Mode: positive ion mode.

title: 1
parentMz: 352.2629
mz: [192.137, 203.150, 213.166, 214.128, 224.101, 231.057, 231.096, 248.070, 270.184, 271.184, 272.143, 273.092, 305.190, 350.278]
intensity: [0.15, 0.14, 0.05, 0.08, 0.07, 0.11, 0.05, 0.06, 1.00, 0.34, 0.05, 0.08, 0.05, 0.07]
label: ["C12H18NO+", null, null, null, null, null, null, null, "C18H24NO+ (C6H10 lost)", null, null, null, null, null]
ID: Best ion formula, uncertain: C24H34NO+. Elutes at 331 s.

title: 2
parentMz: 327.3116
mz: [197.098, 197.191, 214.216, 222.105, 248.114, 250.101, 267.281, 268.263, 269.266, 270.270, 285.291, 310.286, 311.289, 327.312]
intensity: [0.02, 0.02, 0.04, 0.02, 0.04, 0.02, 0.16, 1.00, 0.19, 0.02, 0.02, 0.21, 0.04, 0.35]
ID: Mass differences fit NH3 to 310.286. Candidate ion formulas, none certain: C18H39N4O+ (score 0.83, explains 39%). The first would be C18H38N4O as [M+H]+. Assuming C18H39N4O+: peaks explained: 310.286 C18H36N3O+, 268.263 C17H34NO+. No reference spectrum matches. Elutes at 340 s.

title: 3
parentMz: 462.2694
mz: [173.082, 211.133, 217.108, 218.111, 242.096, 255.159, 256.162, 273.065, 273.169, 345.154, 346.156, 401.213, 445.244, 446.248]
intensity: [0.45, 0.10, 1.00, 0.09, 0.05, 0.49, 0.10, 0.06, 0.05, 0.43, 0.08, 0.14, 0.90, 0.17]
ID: Mass differences fit NH3 to 445.244. No formula scored well. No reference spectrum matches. Elutes at 350 s.

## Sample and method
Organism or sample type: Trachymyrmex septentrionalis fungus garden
Acquired on: maXis
Method: C18 reversed phase, ESI, maXis Q-TOF
Material: fungus garden
Extract: dichloromethane/methanol
Data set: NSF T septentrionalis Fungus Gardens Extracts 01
